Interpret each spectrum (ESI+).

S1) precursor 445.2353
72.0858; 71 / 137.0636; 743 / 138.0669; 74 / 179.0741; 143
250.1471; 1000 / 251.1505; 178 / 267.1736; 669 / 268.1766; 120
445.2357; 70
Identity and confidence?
Tentatively JBIR-94, COc1cc(CCC(=O)NCCCCNC(=O)CCc2ccc(O)c(OC)c2)ccc1O (C24H32N2O6, [M+H]+). Class: Phenols. Estimated probability 0.69. Observed at 238 s.
Peak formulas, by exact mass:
445.2357 precursor
250.1471 C14H20NO3+
Candidates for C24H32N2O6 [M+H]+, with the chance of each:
JBIR-94, COc1cc(CCC(=O)NCCCCNC(=O)CCc2ccc(O)c(OC)c2)ccc1O: 69%
something else: 31%

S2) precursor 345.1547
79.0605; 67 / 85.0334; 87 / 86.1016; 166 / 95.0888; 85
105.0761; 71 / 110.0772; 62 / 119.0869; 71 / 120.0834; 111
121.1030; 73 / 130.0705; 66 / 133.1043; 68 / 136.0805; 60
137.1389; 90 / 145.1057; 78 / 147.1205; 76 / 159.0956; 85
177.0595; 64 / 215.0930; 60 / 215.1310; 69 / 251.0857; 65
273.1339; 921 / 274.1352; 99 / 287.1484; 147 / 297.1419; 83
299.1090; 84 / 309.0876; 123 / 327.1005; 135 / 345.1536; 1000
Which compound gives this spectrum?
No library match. Formula: undetermined. Observed at 234 s.

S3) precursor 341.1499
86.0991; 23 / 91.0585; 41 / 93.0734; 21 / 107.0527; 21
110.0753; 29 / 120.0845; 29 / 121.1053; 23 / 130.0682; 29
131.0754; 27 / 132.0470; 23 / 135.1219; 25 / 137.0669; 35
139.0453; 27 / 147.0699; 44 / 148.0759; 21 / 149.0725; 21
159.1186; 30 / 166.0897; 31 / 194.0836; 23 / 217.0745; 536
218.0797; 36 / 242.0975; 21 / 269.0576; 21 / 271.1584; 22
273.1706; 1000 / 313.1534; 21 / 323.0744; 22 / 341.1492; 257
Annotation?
Tentative composition C17H22N2NaO4+. Another ion of the same compound would help confirm this. Much of the strong signal is not assigned to this ion. Observed at 250 s.

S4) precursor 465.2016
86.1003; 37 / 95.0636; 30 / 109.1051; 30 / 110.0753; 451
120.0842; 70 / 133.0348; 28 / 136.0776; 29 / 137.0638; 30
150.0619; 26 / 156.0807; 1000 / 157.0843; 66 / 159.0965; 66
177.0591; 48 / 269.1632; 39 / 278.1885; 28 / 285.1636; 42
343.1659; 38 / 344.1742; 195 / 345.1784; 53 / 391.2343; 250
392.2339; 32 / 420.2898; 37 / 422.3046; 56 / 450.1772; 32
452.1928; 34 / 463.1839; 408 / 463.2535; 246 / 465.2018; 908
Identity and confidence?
Ion formula C24H30N2NaO6+; adduct and structure open. Another ion of the same compound would help confirm this. Observed at 252 s.

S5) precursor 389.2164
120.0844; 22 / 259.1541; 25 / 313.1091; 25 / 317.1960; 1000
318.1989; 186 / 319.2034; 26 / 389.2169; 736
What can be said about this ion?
Tentative composition C17H34NaO8+. Estimated probability 0.80. Observed at 253 s.
Candidates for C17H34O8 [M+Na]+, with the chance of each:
CCCCOCCOCCOCCOCCOCCOCCC(=O)O: 37%
something else: 63%

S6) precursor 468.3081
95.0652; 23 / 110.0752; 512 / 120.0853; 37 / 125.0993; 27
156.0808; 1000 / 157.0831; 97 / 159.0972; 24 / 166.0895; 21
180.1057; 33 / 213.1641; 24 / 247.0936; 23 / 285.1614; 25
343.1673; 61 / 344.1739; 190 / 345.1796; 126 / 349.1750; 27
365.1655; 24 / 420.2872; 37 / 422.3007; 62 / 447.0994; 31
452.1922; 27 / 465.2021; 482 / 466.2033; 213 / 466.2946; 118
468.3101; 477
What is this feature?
Tentative composition C24H42N3O6+. This scan alone may not settle the call. Observed at 251 s.

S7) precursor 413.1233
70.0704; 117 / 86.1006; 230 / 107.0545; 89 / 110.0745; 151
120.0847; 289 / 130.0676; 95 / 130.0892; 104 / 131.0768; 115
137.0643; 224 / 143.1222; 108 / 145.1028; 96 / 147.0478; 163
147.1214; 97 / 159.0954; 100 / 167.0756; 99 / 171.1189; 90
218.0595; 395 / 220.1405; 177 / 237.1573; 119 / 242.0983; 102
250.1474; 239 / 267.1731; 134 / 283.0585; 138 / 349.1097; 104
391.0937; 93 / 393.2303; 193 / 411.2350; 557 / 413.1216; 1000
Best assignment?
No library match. Formula: undetermined. Mass differences fit CH2O2 + H2O to 349.1097. Observed at 243 s.

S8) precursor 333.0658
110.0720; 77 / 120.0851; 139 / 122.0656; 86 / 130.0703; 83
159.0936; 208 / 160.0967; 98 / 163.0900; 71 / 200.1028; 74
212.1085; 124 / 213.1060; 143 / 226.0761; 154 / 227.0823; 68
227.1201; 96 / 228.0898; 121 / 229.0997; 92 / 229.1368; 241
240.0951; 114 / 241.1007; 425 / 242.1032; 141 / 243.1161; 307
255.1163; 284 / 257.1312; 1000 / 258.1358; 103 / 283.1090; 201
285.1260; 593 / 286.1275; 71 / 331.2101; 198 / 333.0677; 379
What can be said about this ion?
Tentative composition C12H14N4NaO4S+. This scan alone may not settle the call. Much of the strong signal is not assigned to this ion. Observed at 248 s.

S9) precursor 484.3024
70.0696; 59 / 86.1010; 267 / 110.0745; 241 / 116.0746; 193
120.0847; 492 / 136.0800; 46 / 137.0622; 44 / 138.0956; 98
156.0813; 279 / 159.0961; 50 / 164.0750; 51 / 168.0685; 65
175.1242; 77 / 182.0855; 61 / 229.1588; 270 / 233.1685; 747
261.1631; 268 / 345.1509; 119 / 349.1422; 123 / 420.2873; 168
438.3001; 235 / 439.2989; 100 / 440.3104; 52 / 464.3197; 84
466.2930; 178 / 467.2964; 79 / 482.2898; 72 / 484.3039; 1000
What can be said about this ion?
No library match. Formula: undetermined. Mass differences fit H2O to 466.2930, CH2O2 to 438.3001, CH2O2 + H2O to 420.2873. Observed at 247 s.

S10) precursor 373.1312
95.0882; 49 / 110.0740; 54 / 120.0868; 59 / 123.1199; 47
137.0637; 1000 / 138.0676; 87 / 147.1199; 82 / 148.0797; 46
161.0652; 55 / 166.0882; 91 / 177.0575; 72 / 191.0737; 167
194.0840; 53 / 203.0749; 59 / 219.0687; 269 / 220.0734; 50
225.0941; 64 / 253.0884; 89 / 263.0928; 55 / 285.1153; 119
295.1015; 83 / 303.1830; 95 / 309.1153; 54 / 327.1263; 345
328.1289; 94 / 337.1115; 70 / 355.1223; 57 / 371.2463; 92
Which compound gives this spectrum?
Tentative composition C20H21O7+. This scan alone may not settle the call. Much of the strong signal is not assigned to this ion. Observed at 244 s.

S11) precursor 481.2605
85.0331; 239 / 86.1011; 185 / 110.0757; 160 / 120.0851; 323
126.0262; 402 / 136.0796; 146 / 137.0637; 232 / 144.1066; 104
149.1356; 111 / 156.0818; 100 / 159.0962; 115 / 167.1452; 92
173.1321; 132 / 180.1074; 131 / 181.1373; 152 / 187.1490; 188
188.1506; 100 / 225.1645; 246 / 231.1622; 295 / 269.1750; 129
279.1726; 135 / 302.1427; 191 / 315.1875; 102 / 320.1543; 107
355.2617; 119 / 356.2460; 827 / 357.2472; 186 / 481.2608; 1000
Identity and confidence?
Ion C21H41N2O8S+, likely [M+H]+ of C21H40N2O8S; structure open. Class: Fatty Acyls. This scan alone may not settle the call. Estimated probability 0.88. Observed at 232 s.
Peak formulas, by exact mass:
481.2608 precursor
356.2460 C19H34NO5+
355.2617 C19H35N2O4+
320.1543 C14H26NO5S+
302.1427 C14H24NO4S+
269.1750 C15H25O4+
231.1622 C12H23O4+
225.1645 C17H21+
187.1490 C14H19+
180.1074 C7H18NO2S+
173.1321 C13H17+
167.1452 C11H19O+
159.0962 C7H15N2S+
156.0818 C11H10N+
137.0637 C5H13O2S+
136.0796 C5H14NOS+
120.0851 C5H14NS+
Candidates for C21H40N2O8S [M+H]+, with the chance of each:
C[N+](C)(C)CC(CC(=O)[O-])OC(=O)CCCCCCCCCCC(=O)NCCS(=O)(=O)O (in silico): 18%
something else: 82%

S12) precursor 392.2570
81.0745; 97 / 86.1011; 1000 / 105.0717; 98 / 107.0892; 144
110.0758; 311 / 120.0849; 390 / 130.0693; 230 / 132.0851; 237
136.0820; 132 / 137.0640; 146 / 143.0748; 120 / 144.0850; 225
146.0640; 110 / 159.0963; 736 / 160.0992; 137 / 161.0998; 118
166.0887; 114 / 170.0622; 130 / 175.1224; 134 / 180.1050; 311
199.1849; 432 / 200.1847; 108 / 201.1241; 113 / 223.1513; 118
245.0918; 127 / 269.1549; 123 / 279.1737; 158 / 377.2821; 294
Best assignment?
Ion C21H34N3O4+, likely [M+H]+ of C21H33N3O4; structure open. Much of the strong signal is not assigned to this ion. Observed at 232 s.

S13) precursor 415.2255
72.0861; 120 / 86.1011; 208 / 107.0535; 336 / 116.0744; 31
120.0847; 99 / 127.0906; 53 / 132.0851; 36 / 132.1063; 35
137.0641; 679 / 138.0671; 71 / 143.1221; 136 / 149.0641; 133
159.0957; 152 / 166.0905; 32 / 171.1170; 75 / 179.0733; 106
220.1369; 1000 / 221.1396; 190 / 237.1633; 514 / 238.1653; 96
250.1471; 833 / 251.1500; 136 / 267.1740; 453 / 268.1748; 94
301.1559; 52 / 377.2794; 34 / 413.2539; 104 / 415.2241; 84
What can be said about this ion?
Tentative composition C23H31N2O5+. This scan alone may not settle the call. Much of the strong signal is not assigned to this ion. Observed at 235 s.

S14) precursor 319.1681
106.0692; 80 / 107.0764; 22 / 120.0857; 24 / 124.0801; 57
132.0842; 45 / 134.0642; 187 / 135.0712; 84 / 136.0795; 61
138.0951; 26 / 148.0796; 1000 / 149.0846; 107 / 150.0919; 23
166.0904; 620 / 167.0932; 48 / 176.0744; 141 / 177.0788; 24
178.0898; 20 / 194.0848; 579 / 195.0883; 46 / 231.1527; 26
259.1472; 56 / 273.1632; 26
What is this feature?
Ion formula C17H23N2O4+; adduct and structure open. This scan alone may not settle the call. Much of the strong signal is not assigned to this ion. Observed at 245 s.

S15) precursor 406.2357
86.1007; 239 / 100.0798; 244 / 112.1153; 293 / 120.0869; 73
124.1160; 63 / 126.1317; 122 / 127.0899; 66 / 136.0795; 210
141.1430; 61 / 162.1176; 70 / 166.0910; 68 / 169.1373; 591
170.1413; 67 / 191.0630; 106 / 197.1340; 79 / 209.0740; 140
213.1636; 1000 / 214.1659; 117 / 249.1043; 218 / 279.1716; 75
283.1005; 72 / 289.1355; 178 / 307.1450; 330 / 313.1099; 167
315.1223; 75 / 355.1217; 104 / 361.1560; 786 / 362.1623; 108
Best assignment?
Tentative composition C21H32N3O5+. This scan alone may not settle the call. Much of the strong signal is not assigned to this ion. Observed at 247 s.

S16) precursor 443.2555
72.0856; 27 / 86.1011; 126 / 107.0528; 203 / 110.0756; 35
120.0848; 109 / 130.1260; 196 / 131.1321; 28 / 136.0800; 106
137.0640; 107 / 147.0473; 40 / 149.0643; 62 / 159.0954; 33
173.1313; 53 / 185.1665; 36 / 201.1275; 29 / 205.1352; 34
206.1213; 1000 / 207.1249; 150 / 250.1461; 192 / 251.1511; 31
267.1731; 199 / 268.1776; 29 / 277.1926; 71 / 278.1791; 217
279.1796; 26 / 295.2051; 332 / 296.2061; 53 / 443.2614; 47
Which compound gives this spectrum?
Tentative composition C25H35N2O5+. This scan alone may not settle the call. Much of the strong signal is not assigned to this ion. Observed at 236 s.

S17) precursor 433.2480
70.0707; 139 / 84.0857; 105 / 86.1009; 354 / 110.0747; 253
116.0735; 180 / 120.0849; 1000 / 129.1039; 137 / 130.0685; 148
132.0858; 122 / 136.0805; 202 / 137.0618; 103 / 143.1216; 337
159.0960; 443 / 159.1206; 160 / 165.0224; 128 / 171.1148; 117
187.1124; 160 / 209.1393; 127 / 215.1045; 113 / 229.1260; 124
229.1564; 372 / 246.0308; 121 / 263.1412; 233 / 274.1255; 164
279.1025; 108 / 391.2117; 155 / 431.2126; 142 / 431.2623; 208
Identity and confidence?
Tentative composition C22H33N4O5+. Observed at 231 s.

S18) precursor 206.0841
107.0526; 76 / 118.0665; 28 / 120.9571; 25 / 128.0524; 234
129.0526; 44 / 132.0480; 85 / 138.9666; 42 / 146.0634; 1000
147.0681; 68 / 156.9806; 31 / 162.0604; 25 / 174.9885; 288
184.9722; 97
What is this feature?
Tentative composition C11H12NO3+. Much of the strong signal is not assigned to this ion. Observed at 229 s.

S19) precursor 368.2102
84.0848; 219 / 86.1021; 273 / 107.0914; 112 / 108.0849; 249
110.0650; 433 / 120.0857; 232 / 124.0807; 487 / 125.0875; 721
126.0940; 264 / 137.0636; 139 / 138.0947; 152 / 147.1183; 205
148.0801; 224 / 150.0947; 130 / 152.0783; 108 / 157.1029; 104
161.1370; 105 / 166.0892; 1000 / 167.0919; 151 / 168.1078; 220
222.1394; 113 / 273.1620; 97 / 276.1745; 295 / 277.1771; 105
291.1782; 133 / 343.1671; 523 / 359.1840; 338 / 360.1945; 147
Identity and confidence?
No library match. Formula: undetermined. Observed at 249 s.

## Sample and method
Organism or sample type: Mus musculus
Mass spectrometer: impact
Preparation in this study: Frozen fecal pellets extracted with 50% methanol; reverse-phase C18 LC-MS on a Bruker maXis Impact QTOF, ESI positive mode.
Extract: 50% methanol
Treatment: uninfected control
Time: day 7 post-infection
Health: healthy
Material: feces
Infection phase: post
Method: LC-MS C18 positive ESI, maXis Impact
Latitude and longitude as deposited: 32.84 N, 117.26 W
Accession: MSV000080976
